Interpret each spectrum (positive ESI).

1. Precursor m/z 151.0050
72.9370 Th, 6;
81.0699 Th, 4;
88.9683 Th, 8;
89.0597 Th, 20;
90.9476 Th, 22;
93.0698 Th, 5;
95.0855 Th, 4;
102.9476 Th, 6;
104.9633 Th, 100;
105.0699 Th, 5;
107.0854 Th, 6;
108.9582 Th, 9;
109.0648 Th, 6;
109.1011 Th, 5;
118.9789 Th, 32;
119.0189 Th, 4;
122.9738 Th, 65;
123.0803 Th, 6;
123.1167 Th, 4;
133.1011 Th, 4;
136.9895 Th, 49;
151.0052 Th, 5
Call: Likely inorganic or metal-containing ion. Confidence 0.80. Retention 813 s.

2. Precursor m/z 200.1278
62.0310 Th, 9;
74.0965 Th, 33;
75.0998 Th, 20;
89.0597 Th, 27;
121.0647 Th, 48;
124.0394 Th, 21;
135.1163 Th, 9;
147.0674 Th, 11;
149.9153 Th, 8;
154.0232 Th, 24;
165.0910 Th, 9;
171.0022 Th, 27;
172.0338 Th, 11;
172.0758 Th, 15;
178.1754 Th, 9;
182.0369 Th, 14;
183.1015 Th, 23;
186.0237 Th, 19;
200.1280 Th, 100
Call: Ion formula probably C10H18NO3+. Retention 815 s.

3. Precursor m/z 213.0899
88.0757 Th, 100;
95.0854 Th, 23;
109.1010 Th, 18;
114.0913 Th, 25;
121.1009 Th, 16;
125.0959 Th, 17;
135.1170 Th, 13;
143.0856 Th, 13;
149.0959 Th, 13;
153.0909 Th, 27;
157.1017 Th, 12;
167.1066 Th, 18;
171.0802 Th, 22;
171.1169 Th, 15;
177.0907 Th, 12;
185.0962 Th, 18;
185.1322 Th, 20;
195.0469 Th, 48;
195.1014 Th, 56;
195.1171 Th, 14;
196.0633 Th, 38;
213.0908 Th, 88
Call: Ion formula probably C14H13O2+. This spectrum alone may not be enough to confirm it. Retention 815 s.

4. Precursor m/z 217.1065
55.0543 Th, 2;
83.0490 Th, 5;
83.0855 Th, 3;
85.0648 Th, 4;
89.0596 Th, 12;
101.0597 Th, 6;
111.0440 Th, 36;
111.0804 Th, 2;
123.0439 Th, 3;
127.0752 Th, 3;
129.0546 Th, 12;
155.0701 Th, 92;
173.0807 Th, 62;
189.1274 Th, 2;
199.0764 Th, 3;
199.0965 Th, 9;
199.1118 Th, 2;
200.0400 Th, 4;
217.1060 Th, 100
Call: [M+H]+ of C10H16O5; a weak lead is Lactone G (AA-DEG), O=C1CCCCC(=O)OCCOCCO1 or something close to it. Confidence 0.61. Retention 816 s.
Chance of each structure for C10H16O5 [M+H]+: 0.47 Lactone G (AA-DEG), O=C1CCCCC(=O)OCCOCCO1; 0.53 something else
Annotated peaks: 83.0490: C5H7O+; 85.0648: C5H9O+; 89.0596: C4H9O2+; 101.0597: C5H9O2+; 111.0440: C6H7O2+; 129.0546: C6H9O3+ (loss of C4H8O2); 155.0701: C8H11O3+ (loss of C2H6O2); 173.0807: C8H13O4+ (loss of C2H4O); 199.0965: C10H15O4+ (loss of H2O); 217.1060: precursor

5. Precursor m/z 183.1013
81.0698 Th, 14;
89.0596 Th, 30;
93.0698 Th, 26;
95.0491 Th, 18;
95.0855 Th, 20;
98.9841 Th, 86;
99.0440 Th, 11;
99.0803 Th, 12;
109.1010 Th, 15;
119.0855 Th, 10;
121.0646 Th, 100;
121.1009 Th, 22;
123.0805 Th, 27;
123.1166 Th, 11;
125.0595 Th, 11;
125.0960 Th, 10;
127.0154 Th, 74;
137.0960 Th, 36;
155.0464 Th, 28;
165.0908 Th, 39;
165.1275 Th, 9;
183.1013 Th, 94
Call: Likely formula C10H14O3 ([M+H]+, ion C10H15O3+). Confidence 0.81. Retention 816 s.
Annotated peaks: 81.0698: C6H9+; 89.0596: C4H9O2+ (loss of C6H6O); 93.0698: C7H9+ (loss of C3H6O3); 95.0491: C6H7O+ (loss of C4H8O2); 95.0855: C7H11+ (loss of C3H4O3); 99.0440: C5H7O2+ (loss of C5H8O); 99.0803: C6H11O+ (loss of C4H4O2); 109.1010: C8H13+ (loss of C2H2O3); 119.0855: C9H11+ (loss of CH2O2 + H2O); 121.0646: C8H9O+ (loss of C2H6O2); 121.1009: C9H13+ (loss of CH2O3); 123.0805: C8H11O+ (loss of C2H4O2); 125.0595: C7H9O2+ (loss of C3H6O); 125.0960: C8H13O+ (loss of C2H2O2); 137.0960: C9H13O+ (loss of CH2O2); 165.0908: C10H13O2+ (loss of H2O); 183.1013: precursor

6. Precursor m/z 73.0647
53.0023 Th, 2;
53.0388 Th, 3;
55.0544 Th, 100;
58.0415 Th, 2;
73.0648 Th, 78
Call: Likely formula C4H8O ([M+H]+, ion C4H9O+). Likely class: Organooxygen compounds. Confidence 0.95. Retention 816 s.
Chance of each structure for C4H8O [M+H]+: 0.47 Butanone, CCC(C)=O; 0.11 2-methylpropanal, CC(C)C=O; 0.42 something else
Annotated peaks: 55.0544: C4H7+ (loss of H2O); 73.0648: precursor

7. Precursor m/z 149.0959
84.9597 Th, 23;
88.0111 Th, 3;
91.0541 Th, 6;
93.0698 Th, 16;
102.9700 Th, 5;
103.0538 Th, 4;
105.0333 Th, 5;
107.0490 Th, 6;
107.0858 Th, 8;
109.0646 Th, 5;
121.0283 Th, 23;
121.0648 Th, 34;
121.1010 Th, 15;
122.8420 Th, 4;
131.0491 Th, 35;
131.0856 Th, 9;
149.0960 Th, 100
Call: The ion is C10H13O+. Confidence 1.00. Retention 817 s.
Annotated peaks: 91.0541: C7H7+ (loss of C3H6O); 93.0698: C7H9+ (loss of C3H4O); 103.0538: C8H7+ (loss of C2H6O); 105.0333: C7H5O+ (loss of C3H8); 107.0490: C7H7O+ (loss of C3H6); 107.0858: C8H11+ (loss of C2H2O); 109.0646: C7H9O+ (loss of C3H4); 121.0648: C8H9O+ (loss of C2H4); 121.1010: C9H13+ (loss of CO); 131.0856: C10H11+ (loss of H2O); 149.0960: precursor

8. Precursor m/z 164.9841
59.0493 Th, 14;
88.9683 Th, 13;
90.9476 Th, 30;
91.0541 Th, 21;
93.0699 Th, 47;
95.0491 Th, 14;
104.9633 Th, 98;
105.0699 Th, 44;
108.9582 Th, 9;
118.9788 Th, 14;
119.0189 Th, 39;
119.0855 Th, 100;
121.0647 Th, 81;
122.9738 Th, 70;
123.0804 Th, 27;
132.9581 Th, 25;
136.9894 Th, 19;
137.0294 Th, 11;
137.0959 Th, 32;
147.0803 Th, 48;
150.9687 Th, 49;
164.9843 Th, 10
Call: Probably not a sample metabolite as such: iron adduct ion, FeC3H9O4+. This scan alone may not settle the call. Confidence 0.95. Retention 818 s.

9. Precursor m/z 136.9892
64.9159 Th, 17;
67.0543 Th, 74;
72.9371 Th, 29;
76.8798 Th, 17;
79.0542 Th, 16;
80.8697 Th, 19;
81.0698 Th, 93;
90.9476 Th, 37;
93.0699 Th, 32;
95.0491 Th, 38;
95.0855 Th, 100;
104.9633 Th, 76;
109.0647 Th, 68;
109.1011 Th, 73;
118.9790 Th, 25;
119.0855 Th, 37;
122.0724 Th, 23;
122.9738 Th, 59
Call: Probably not a sample metabolite as such: iron adduct ion, FeC2H9O3+. This scan alone may not settle the call. Confidence 0.95. Retention 819 s.

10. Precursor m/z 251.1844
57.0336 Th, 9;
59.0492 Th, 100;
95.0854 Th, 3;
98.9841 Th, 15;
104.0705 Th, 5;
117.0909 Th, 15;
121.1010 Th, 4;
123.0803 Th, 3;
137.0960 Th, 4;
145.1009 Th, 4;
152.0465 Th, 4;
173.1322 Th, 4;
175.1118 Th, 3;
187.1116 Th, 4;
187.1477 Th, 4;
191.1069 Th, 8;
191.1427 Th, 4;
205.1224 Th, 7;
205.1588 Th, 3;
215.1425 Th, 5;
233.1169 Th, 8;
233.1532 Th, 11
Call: Likely formula C12H26O5 ([M+H]+, ion C12H27O5+). Likely class: Organooxygen compounds. Confidence 0.80. Retention 819 s.
Chance of each structure for C12H26O5 [M+H]+: 0.49 Tetrapropylene glycol, CC(O)COC(C)COC(C)COC(C)CO; 0.51 something else
Annotated peaks: 57.0336: C3H5O+; 59.0492: C3H7O+; 117.0909: C6H13O2+

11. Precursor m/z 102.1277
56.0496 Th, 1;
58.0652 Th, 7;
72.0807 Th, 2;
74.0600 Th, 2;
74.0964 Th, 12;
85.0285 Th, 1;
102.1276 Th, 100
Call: Likely Triethylamine, CCN(CC)CC (C6H15N, [M+H]+). Likely class: Organonitrogen compounds. Confidence 0.77. Retention 821 s.
Chance of each structure for C6H15N [M+H]+: 0.77 Triethylamine, CCN(CC)CC; 0.23 something else
Annotated peaks: 58.0652: C3H8N+ (loss of C3H8); 72.0807: C4H10N+ (loss of C2H6); 74.0964: C4H12N+ (loss of C2H4); 102.1276: precursor

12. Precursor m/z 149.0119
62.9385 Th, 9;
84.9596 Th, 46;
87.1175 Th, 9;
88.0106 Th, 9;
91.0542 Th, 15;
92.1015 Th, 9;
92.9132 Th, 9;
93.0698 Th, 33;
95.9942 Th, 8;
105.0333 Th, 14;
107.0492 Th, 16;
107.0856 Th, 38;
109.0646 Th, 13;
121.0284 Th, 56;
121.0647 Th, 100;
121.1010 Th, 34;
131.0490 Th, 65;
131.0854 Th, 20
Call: Unknown. Retention 821 s.

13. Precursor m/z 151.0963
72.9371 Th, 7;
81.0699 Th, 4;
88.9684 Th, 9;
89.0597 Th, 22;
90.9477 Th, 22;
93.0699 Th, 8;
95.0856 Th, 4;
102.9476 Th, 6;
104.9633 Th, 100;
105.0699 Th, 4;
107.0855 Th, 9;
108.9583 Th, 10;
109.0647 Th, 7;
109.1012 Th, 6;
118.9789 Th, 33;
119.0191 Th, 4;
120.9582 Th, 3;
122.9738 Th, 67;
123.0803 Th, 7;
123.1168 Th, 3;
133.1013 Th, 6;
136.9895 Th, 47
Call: Likely formula C6H14O4 ([M+H]+, ion C6H15O4+). Some main peaks are unassigned, so the spectrum may be mixed. Retention 822 s.

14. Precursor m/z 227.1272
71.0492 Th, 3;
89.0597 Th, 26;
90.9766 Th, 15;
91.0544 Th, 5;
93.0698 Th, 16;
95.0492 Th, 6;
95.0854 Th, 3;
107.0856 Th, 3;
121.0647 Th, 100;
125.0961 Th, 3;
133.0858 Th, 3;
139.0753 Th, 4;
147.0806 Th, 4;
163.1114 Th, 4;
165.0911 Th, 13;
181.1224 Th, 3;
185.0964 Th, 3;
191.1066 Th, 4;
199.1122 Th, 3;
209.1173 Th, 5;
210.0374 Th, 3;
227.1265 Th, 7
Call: Likely formula C12H18O4 ([M+H]+, ion C12H19O4+). Confidence 0.78. Retention 823 s.
Chance of each structure for C12H18O4 [M+H]+: 0.41 2-[2-(2-phenoxyethoxy)ethoxy]ethanol, OCCOCCOCCOc1ccccc1; 0.59 something else
Annotated peaks: 89.0597: C4H9O2+; 91.0544: C7H7+; 93.0698: C7H9+; 95.0492: C6H7O+; 121.0647: C8H9O+; 165.0911: C10H13O2+ (loss of C2H6O2); 209.1173: C12H17O3+ (loss of H2O); 227.1265: precursor

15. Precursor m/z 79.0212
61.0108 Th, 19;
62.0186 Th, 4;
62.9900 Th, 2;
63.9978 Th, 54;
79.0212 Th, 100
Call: Dimethyl sulfoxide, C[S+](C)[O-]; C2H6OS, [M+H]+. No standard was run. Confidence 0.90. Retention 824 s.
Chance of each structure for C2H6OS [M+H]+: 0.90 Dimethyl sulfoxide, C[S+](C)[O-]; 0.10 something else
Annotated peaks: 61.0108: C2H5S+ (loss of H2O); 79.0212: precursor

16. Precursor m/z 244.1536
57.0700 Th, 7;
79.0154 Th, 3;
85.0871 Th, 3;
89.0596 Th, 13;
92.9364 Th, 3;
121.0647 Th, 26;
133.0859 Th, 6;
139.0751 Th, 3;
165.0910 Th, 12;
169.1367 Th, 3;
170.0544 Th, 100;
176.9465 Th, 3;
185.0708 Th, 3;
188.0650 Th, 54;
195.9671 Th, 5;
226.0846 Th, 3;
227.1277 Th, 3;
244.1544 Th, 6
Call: Ion formula probably C12H22NO4+. Some main peaks are unassigned, so the spectrum may be mixed. Retention 824 s.

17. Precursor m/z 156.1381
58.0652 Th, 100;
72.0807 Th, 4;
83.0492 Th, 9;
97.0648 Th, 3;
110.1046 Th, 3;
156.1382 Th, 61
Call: [M+H]+ of C9H17NO; a weak lead is Triacetonamine, CC1(C)CC(=O)CC(C)(C)N1 or something close to it. Likely class: Piperidines. Confidence 0.67. Retention 825 s.
Chance of each structure for C9H17NO [M+H]+: 0.45 Triacetonamine, CC1(C)CC(=O)CC(C)(C)N1; 0.55 something else
Annotated peaks: 58.0652: C3H8N+ (loss of C6H10O); 72.0807: C4H10N+ (loss of C5H8O); 83.0492: C5H7O+ (loss of C4H11N); 156.1382: precursor

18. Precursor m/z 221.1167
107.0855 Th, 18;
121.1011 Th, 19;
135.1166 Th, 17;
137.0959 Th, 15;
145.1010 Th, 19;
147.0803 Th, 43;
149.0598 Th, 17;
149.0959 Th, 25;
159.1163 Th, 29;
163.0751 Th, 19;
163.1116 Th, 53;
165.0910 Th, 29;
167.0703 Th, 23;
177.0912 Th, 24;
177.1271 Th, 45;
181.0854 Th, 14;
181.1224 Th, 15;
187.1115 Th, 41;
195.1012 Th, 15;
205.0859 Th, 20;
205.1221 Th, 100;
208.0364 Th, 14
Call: The ion is C13H17O3+. Confidence 0.96. Retention 826 s.
Annotated peaks: 107.0855: C8H11+; 121.1011: C9H13+; 135.1166: C10H15+ (loss of C3H2O3); 137.0959: C9H13O+ (loss of C4H4O2); 145.1010: C11H13+ (loss of C2H4O3); 147.0803: C10H11O+ (loss of C3H6O2); 149.0598: C9H9O2+ (loss of C4H8O); 149.0959: C10H13O+ (loss of C3H4O2); 159.1163: C12H15+ (loss of CH2O3); 163.0751: C10H11O2+ (loss of C3H6O); 163.1116: C11H15O+ (loss of C2H2O2); 165.0910: C10H13O2+ (loss of C3H4O); 167.0703: C9H11O3+ (loss of C4H6); 177.0912: C11H13O2+ (loss of C2H4O); 177.1271: C12H17O+ (loss of CO2); 181.0854: C10H13O3+ (loss of C3H4); 195.1012: C11H15O3+ (loss of C2H2); 205.0859: C12H13O3+ (loss of CH4)

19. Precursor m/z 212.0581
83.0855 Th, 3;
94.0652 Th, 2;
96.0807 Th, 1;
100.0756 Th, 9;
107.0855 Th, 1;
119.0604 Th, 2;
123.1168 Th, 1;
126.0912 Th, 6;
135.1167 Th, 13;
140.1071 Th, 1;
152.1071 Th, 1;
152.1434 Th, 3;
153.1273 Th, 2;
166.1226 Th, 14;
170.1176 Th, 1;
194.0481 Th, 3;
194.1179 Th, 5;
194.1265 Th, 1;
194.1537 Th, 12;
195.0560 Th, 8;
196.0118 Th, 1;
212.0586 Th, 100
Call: Precursor loses H2O to 194.0481. Low-mass fragments fit 119.0604 C7H7N2+, 107.0855 C8H11+, 96.0807 C6H10N+, 94.0652 C6H8N+, 83.0855 C6H11+. Retention 826 s.

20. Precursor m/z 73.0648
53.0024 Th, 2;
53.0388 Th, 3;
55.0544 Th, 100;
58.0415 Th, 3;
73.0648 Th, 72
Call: Likely formula C4H8O ([M+H]+, ion C4H9O+). Likely class: Organooxygen compounds. Confidence 0.95. Retention 829 s.
Chance of each structure for C4H8O [M+H]+: 0.47 Butanone, CCC(C)=O; 0.11 2-methylpropanal, CC(C)C=O; 0.42 something else
Annotated peaks: 55.0544: C4H7+ (loss of H2O); 73.0648: precursor

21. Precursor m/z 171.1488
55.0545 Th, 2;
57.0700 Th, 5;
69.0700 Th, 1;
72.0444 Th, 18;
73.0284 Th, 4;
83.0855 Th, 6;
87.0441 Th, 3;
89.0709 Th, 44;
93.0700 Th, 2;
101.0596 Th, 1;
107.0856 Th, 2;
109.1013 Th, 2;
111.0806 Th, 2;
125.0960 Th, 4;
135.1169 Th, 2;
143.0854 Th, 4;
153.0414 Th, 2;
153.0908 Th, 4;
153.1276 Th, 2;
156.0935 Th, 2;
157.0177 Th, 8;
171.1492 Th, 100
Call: Tentatively 3-Cyclohexyl-1,1-dimethylurea, CN(C)C(=O)NC1CCCCC1 (C9H18N2O, [M+H]+). Confidence 0.61. Retention 830 s.
Chance of each structure for C9H18N2O [M+H]+: 0.61 3-Cyclohexyl-1,1-dimethylurea, CN(C)C(=O)NC1CCCCC1; 0.39 something else
Annotated peaks: 57.0700: C4H9+; 72.0444: C3H6NO+ (loss of C6H13N); 83.0855: C6H11+ (loss of C3H8N2O); 89.0709: C3H9N2O+ (loss of C6H10); 93.0700: C7H9+ (loss of C2H10N2O); 107.0856: C8H11+ (loss of CH8N2O); 111.0806: C7H11O+ (loss of C2H8N2); 125.0960: C8H13O+ (loss of CH6N2); 171.1492: precursor

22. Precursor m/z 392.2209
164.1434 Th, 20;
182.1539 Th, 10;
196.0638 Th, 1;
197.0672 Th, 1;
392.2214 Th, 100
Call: Tentatively Trospium, O=C(OC1CC2CCC(C1)[N+]21CCCC1)C(O)(c1ccccc1)c1ccccc1 (C25H30NO3, [M]+). Likely class: Benzene and substituted derivatives. Confidence 0.66. Retention 830 s.
Chance of each structure for C25H30NO3 [M]+: 0.66 Trospium, O=C(OC1CC2CCC(C1)[N+]21CCCC1)C(O)(c1ccccc1)c1ccccc1; 0.04 O=C(OC1CCC[N+]12C1CCCC2CC1)C(O)(c1ccccc1)c1ccccc1; 0.03 O=C(OC1CCC2CCC1[N+]21CCCC1)C(O)(c1ccccc1)c1ccccc1; 0.27 something else
Annotated peaks: 164.1434: C11H18N+; 182.1539: C11H20NO+; 392.2214: precursor

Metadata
Acquired on: Q Exactive HF
This injection: method: LC-HRMS Q Exactive HF, positive mode; material: river surface water; extract: solid-phase extraction (HLB disk), acetonitrile/water 10:90; setting: river, Luxembourg monitoring
Dataset: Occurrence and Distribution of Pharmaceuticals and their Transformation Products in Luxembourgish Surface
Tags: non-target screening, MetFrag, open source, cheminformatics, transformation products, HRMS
